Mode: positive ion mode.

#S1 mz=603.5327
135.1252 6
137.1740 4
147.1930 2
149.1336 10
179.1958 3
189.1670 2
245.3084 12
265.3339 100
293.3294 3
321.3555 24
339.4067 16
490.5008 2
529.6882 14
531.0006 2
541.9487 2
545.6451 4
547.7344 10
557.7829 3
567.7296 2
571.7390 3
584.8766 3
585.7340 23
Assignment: Ion formula probably C39H71O4+. Retention 52.5 min.

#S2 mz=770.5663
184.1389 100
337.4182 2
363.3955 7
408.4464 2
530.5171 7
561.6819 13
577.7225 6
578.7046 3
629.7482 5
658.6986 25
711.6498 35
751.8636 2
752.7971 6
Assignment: Ion formula probably C43H81NO8P+. Retention 52.5 min.

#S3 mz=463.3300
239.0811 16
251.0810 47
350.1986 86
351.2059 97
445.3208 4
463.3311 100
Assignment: Tentatively 1,4-bis(octylamino)anthracene-9,10-dione, CCCCCCCCNc1ccc(NCCCCCCCC)c2c1C(=O)c1ccccc1C2=O or a related isomer (C30H42N2O2, [M+H]+). Likely class: Anthracenes. (p = 0.52). Retention 52.5 min.
Peak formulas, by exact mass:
- 239.0811 C14H11N2O2+
- 251.0810 C15H11N2O2+
- 350.1986 C22H26N2O2+•
- 351.2059 C22H27N2O2+
- 445.3208 C30H41N2O+
- 463.3311 C30H43N2O2+ (precursor)
Candidates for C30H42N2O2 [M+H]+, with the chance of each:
- 1,4-bis(octylamino)anthracene-9,10-dione, CCCCCCCCNc1ccc(NCCCCCCCC)c2c1C(=O)c1ccccc1C2=O 0.26
- 1,4-bis(2-ethylhexylamino)anthracene-9,10-dione, CCCCC(CC)CNc1ccc(NCC(CC)CCCC)c2c1C(=O)c1ccccc1C2=O 0.26
- not listed 0.48

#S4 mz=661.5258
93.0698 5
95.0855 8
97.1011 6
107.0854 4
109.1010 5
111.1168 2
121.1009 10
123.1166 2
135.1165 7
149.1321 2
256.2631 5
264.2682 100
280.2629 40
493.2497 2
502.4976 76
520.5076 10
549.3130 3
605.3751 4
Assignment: Likely the lipid PE-Cer 34:1;O2 (C36H73N2O6P, [M+H]+). (p = 0.82). Retention 52.4 min.
Peak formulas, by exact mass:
- 93.0698 C7H9+
- 95.0855 C7H11+
- 97.1011 C7H13+
- 109.1010 C8H13+
- 121.1009 C9H13+
- 135.1165 C10H15+
- 256.2631 C16H34NO+
- 264.2682 C18H34N+
- 280.2629 C18H34NO+
- 502.4976 C34H64NO+
- 520.5076 C34H66NO2+

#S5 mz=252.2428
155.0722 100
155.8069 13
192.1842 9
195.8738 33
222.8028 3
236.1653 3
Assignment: Ion formula C15H30N3+; adduct and structure open. A better scan would help confirm this. Much of the strong signal is not assigned to this ion. Retention 52.3 min.

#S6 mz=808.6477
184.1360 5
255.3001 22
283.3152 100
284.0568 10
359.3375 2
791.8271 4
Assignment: Ion formula C44H90NO11+; adduct and structure open. A better scan would help confirm this. Much of the strong signal is not assigned to this ion. Retention 52.3 min.

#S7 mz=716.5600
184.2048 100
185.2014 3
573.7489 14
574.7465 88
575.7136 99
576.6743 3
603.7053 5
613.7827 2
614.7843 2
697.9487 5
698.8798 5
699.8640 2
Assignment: Ion formula probably C40H79NO7P+. A better scan would help confirm this. Much of the strong signal is not assigned to this ion. Retention 52.3 min.

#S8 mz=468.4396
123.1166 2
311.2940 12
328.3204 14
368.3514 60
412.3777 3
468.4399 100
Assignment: [M+H]+ of C29H57NO3; probably CCCCCCCCCCCCCCCCCC(=O)OCCN1C(C)(C)CC(O)CC1(C)C or a near isomer. Likely class: Fatty Acyls. (p = 0.74). Retention 52.3 min.
Peak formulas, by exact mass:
- 311.2940 C20H39O2+
- 328.3204 C20H42NO2+
- 368.3514 C23H46NO2+
- 412.3777 C25H50NO3+
- 468.4399 C29H58NO3+ (precursor)
Candidates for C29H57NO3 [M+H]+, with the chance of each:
- CCCCCCCCCCCCCCCCCC(=O)OCCN1C(C)(C)CC(O)CC1(C)C 0.74
- not listed 0.26

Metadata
Source: Homo sapiens
MS platform: LTQ Orbitrap Velos
Study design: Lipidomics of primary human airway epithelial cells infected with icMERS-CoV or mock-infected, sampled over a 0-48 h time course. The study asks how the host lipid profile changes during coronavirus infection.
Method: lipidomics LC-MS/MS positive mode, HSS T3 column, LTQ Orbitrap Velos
Time: 48 h
Material: primary human airway epithelial cells
Treatment: icMERS-CoV infection
Project: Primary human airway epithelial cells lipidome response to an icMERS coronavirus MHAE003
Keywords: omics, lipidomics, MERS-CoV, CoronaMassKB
